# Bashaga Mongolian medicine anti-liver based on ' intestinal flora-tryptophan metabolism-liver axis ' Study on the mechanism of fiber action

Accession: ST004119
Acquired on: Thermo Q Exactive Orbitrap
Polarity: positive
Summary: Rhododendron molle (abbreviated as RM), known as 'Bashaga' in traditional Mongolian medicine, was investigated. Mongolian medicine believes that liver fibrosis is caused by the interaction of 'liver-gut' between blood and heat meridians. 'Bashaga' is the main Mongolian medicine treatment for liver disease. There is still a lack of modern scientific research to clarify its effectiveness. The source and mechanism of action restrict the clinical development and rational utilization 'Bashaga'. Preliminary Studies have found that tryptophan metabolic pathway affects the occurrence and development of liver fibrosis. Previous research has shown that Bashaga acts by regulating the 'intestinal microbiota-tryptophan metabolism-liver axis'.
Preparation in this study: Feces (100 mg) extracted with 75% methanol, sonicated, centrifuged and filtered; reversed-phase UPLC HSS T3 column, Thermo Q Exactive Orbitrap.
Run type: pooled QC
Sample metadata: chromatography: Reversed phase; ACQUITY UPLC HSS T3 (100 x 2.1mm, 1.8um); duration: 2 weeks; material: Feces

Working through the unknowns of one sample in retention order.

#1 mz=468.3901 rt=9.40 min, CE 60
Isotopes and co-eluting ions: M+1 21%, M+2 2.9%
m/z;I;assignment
55.0551;51;C4H7+
57.0708;906;C4H9+
69.0708;51;C5H9+
70.0660;79;
71.0863;432;C5H11+
73.0294;273;C3H5O2+
73.0655;72;C4H9O+
74.8878;35;
85.1019;187;C6H13+
89.0604;999;
133.0864;378;
177.1113;43;
450.3149;35;
ID: [M+NH4]+ of C24H50O7; a weak lead is Hexaethylene glycol monododecyl ether, CCCCCCCCCCCCOCCOCCOCCOCCOCCOCCO or something close to it. Estimated probability 0.54.
Candidates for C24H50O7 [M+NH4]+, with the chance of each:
- Hexaethylene glycol monododecyl ether, CCCCCCCCCCCCOCCOCCOCCOCCOCCOCCO: 54%
- other: 46%

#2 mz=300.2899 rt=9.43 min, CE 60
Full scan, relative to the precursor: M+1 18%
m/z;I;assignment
55.0552;46;C4H7+
57.0708;319;C4H9+
62.0609;999;C2H8NO+
67.0550;87;C5H7+
69.0707;28;
71.0864;112;C5H11+
81.0705;52;C6H9+
83.0862;21;
85.1020;41;C6H13+
95.0863;61;C7H11+
109.1015;25;
282.2799;25;
283.2629;81;
ID: [M+H]+ of C18H37NO2; probably Palmitoylethanolamide, CCCCCCCCCCCCCCCC(=O)NCCO or a near isomer. Estimated probability 0.88.
Candidates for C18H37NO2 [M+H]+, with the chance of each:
- Palmitoylethanolamide, CCCCCCCCCCCCCCCC(=O)NCCO: 88%
- other: 12%

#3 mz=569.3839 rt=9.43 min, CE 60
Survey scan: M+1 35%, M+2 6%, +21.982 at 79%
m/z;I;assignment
67.0551;551;C5H7+
71.0136;318;C3H3O2+
79.0549;474;C6H7+
81.0707;717;C6H9+
91.0547;760;C7H7+
93.0706;644;C7H9+
95.0861;654;C7H11+
101.0237;385;C4H5O3+
105.0704;985;C8H9+
107.0861;479;C8H11+
109.1015;300;C8H13+
119.0857;656;C9H11+
127.0392;999;C6H7O3+
131.0855;427;C10H11+
133.1011;506;C10H13+
145.1011;381;C11H13+
147.1171;312;C11H15+
189.1636;319;
ID: Best ion formula, uncertain: C35H53O6+. Estimated probability 0.88.

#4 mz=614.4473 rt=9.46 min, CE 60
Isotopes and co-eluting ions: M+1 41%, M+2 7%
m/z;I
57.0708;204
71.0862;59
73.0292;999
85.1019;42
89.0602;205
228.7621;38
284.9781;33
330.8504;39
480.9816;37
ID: Low-mass fragments fit 89.0602 C4H9O2+, 73.0292 C3H5O2+, 71.0862 C5H11+. Often a marker: 89.0602 (polyethylene glycol unit); isomers are possible. Tentative formulas, best first: C30H64NO11+ 0.39.

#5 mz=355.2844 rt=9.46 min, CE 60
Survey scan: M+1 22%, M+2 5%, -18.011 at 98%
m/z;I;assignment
55.0552;563;C4H7+
57.0345;118;C3H5O+
57.0708;87;C4H9+
67.0551;999;C5H7+
69.0707;318;C5H9+
79.0550;421;C6H7+
81.0706;815;C6H9+
83.0862;138;C6H11+
91.0549;318;C7H7+
93.0705;257;C7H9+
95.0861;518;C7H11+
97.1018;82;C7H13+
105.0704;131;C8H9+
107.0860;107;C8H11+
109.1017;198;C8H13+
121.1017;127;C9H13+
245.2262;95;
263.2377;94;C18H31O+ loss of C3H8O3
ID: C21H39O4+; most likely C21H38O4 as [M+H]+. No structure assigned. Estimated probability 0.96.

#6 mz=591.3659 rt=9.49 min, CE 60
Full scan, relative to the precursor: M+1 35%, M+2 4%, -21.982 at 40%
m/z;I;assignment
55.0550;63;C4H7+
67.0551;176;C5H7+
79.0550;110;C6H7+
81.0705;185;C6H9+
89.0342;47;
91.0548;67;C7H7+
93.0708;50;C7H9+
95.0863;71;C7H11+
96.9353;51;
99.9930;46;
105.0705;56;C8H9+
107.0858;84;C8H11+
175.8397;60;
237.0829;51;
276.1709;48;
491.3487;62;
525.6554;53;
591.3658;999;C35H52NaO6+ precursor
ID: Best ion formula, uncertain: C35H52NaO6+. Another ion of the same compound would help confirm this. Estimated probability 0.86.

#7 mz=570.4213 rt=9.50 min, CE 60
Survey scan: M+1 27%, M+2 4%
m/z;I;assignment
55.0549;30;
57.0708;321;C4H9+
71.0863;83;C5H11+
73.0292;999;C3H5O2+
73.0655;26;
85.1019;35;
89.0605;247;C4H9O2+
91.0550;25;
133.0861;71;C6H13O3+
246.9491;22;
264.3034;22;
370.8757;22;
389.0680;22;
ID: C28H60NO10+; most likely C28H56O10 as [M+NH4]+. No structure assigned. Estimated probability 0.87.
Candidates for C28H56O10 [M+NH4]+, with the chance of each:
- CCCCCCCCCCCC(=O)OCCOCCOCCOCCOCCOCCOCCOCCO: 25%
- other: 75%

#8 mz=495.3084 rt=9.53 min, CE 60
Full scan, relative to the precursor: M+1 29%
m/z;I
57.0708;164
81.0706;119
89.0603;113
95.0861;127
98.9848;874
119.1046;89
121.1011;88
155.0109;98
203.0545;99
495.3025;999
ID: Low-mass fragments fit 95.0861 C7H11+, 89.0603 C4H9O2+, 81.0706 C6H9+. Tentative formulas, best first: C29H44NaO5+ 0.12.

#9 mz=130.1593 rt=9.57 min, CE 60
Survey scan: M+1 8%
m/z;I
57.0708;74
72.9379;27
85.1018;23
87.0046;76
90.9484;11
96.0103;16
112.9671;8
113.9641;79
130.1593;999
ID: Best ion formula, uncertain: C8H20N+.

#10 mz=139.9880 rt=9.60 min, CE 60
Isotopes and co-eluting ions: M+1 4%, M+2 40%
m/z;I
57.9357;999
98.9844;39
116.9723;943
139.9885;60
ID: Reads as inorganic or metal-containing ion. Estimated probability 0.80.

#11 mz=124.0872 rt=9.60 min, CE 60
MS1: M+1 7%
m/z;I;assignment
55.0552;14;C4H7+ loss of C2H3N3
80.0501;36;C5H6N+ loss of CH4N2
83.0612;104;C4H7N2+ loss of C2H3N
93.8570;15;
95.0312;14;
96.0449;101;
118.9812;15;
124.0873;999;C6H10N3+ precursor
ID: The ion is C6H10N3+. A better scan would help confirm this. Estimated probability 0.95.

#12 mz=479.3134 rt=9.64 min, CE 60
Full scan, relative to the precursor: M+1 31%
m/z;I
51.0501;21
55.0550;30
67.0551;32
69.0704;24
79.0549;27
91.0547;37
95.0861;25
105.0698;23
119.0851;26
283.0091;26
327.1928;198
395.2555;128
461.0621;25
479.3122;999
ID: Low-mass fragments fit 95.0861 C7H11+, 91.0547 C7H7+, 79.0549 C6H7+, 69.0704 C5H9+. Often a marker: 91.0547 (benzyl or tropylium); isomers are possible.

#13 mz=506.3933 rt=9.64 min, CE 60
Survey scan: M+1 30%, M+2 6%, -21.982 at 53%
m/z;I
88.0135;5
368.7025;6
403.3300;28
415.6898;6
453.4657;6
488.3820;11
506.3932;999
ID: Best ion formula, uncertain: C27H53N3NaO4+. A better scan would help confirm this.

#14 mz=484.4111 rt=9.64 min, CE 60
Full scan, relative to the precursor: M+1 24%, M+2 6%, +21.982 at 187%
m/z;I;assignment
55.0552;273;C4H7+
57.0583;38;
58.0660;68;C3H8N+
59.0501;79;C3H7O+
72.0816;999;C4H10N+
73.0293;25;
76.0765;413;C3H10NO+
86.0607;28;
87.0447;45;C4H7O2+
157.1336;34;
175.1439;95;
ID: Best ion formula, uncertain: C27H54N3O4+. Another ion of the same compound would help confirm this. Estimated probability 0.81.

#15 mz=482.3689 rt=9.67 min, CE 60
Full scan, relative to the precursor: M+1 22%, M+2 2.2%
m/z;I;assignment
55.0551;20;
57.0708;382;C4H9+
69.0706;23;
70.0661;22;
71.0864;167;C5H11+
73.0292;999;C3H5O2+
81.0706;30;
85.1018;104;C6H13+
89.0603;391;C4H9O2+
91.0544;27;
93.0703;24;
105.0700;29;
133.0859;147;C6H13O3+
ID: Best ion formula, uncertain: C24H52NO8+. Estimated probability 0.59.

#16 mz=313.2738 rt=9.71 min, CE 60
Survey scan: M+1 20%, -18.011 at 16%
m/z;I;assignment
55.0552;999;C4H7+
57.0709;150;C4H9+
67.0551;689;C5H7+
69.0707;623;C5H9+
79.0550;298;C6H7+
81.0706;601;C6H9+
83.0862;291;C6H11+
91.0548;216;C7H7+
93.0705;219;C7H9+
95.0862;444;C7H11+
97.0653;77;C6H9O+
97.1017;220;C7H13+
105.0705;127;C8H9+
107.0861;157;C8H11+
109.1018;200;C8H13+
119.0858;107;C9H11+
121.1015;126;C9H13+
149.1331;74;C11H17+
ID: Tentatively the lipid FA 18:1;O methyl ester (C19H36O3, [M+H]+). Estimated probability 0.85.

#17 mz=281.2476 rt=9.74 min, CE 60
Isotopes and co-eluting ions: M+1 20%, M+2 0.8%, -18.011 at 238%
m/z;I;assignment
55.0552;999;C4H7+
57.0708;152;C4H9+
67.0551;589;C5H7+
69.0707;647;C5H9+
79.0550;326;C6H7+
81.0706;656;C6H9+
83.0863;373;C6H11+
91.0548;282;C7H7+
93.0705;263;C7H9+
95.0861;463;C7H11+
97.0654;96;C6H9O+
97.1017;196;C7H13+
105.0705;174;C8H9+
107.0859;130;C8H11+
109.1017;138;C8H13+
119.0859;100;C9H11+
121.1015;106;C9H13+
135.1170;91;C10H15+
ID: The ion is C18H33O2+. Estimated probability 1.00.

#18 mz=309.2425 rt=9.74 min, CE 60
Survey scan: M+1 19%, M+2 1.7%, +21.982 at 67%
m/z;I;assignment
55.0552;629;C4H7+
67.0551;999;C5H7+
69.0708;250;C5H9+
71.0864;426;C5H11+
79.0550;892;C6H7+
81.0706;654;C6H9+
83.0499;218;C5H7O+
91.0549;492;C7H7+
93.0704;582;C7H9+
95.0497;319;C6H7O+
95.0861;327;C7H11+
99.0811;208;C6H11O+
105.0703;246;C8H9+
107.0861;291;C8H11+
121.1016;192;C9H13+
135.1169;192;C10H15+
179.1431;419;C12H19O+
277.2156;183;
ID: Tentatively the lipid FA 18:3;O methyl ester (C19H32O3, [M+H]+). Estimated probability 0.62.

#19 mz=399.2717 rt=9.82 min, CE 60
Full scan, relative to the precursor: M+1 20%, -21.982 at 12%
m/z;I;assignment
55.0521;18;
55.0550;41;C4H7+
57.0707;20;C4H9+
59.0500;22;C3H7O+
67.0551;85;C5H7+
69.0706;68;C5H9+
79.0552;90;C6H7+
81.0706;85;C6H9+
91.0548;43;C7H7+
93.0705;36;C7H9+
95.0862;38;C7H11+
105.0704;30;C8H9+
107.0865;31;C8H11+
109.1012;29;C8H13+
119.0854;24;C9H11+
210.1264;20;C12H18O3+•
346.6981;20;
399.2725;999;C20H40NaO6+ precursor
ID: C20H40NaO6+; most likely C20H40O6 as [M+Na]+. No structure assigned. Another ion of the same compound would help confirm this. Estimated probability 0.90.

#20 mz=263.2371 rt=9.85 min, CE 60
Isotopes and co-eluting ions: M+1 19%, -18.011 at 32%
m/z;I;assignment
55.0551;309;C4H7+
57.0708;127;C4H9+
67.0551;999;C5H7+
69.0707;160;C5H9+
79.0550;428;C6H7+
81.0706;855;C6H9+
91.0548;379;C7H7+
93.0705;254;C7H9+
95.0496;84;C6H7O+
95.0861;517;C7H11+
105.0704;188;C8H9+
107.0861;121;C8H11+
109.1016;217;C8H13+
119.0857;127;C9H11+
121.1015;98;C9H13+
133.1014;97;C10H13+
245.2263;155;
263.2370;182;C18H31O+ precursor
ID: The ion is C18H31O+. Estimated probability 1.00.

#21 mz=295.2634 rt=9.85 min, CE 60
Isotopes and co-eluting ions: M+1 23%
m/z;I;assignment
55.0552;999;C4H7+
57.0708;152;C4H9+
67.0551;788;C5H7+
69.0707;709;C5H9+
79.0550;327;C6H7+
81.0706;801;C6H9+
83.0862;318;C6H11+
91.0549;364;C7H7+
93.0705;308;C7H9+
95.0861;587;C7H11+
97.1018;206;C7H13+
105.0705;232;C8H9+
107.0860;165;C8H11+
109.1017;173;C8H13+
119.0858;127;C9H11+
121.1013;128;C9H13+
133.1011;120;C10H13+
245.2265;188;
ID: Tentatively the lipid FA 18:1;O methyl ester (C19H36O3, [M+H-H2O]+). Estimated probability 0.65.

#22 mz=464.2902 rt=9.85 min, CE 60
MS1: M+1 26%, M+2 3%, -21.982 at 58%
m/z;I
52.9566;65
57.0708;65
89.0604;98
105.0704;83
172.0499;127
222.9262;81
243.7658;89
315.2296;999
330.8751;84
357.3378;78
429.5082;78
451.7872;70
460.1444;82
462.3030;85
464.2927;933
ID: Low-mass fragments fit 105.0704 C8H9+, 89.0604 C4H9O2+.

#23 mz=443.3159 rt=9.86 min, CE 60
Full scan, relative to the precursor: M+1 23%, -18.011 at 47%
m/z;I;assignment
55.0552;209;C4H7+
67.0551;405;C5H7+
69.0707;74;C5H9+
79.0550;175;C6H7+
81.0706;234;C6H9+
91.0547;110;C7H7+
93.0705;142;C7H9+
95.0498;70;C6H7O+
95.0861;409;C7H11+
105.0703;176;C8H9+
107.0495;72;C7H7O+
107.0859;119;C8H11+
109.1017;119;C8H13+
123.0811;223;C8H11O+
135.0806;80;C9H11O+
151.0755;999;C9H11O2+
152.0789;67;
191.1064;175;
ID: C28H43O4+; most likely C28H42O4 as [M+H]+. No structure assigned. Estimated probability 0.76.

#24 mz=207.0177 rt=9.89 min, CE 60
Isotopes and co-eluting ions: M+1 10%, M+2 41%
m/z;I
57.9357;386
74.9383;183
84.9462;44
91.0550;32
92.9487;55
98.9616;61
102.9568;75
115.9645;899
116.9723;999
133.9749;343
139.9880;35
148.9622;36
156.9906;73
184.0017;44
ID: Reads as inorganic or metal-containing ion. Estimated probability 0.80.

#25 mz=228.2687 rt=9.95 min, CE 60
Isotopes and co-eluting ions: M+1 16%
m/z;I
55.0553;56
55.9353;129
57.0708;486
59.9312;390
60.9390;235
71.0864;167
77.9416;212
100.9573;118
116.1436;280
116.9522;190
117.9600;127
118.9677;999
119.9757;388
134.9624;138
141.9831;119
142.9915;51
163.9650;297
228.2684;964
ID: Best ion formula, uncertain: C15H34N+. Much of the strong signal is not assigned to this ion.
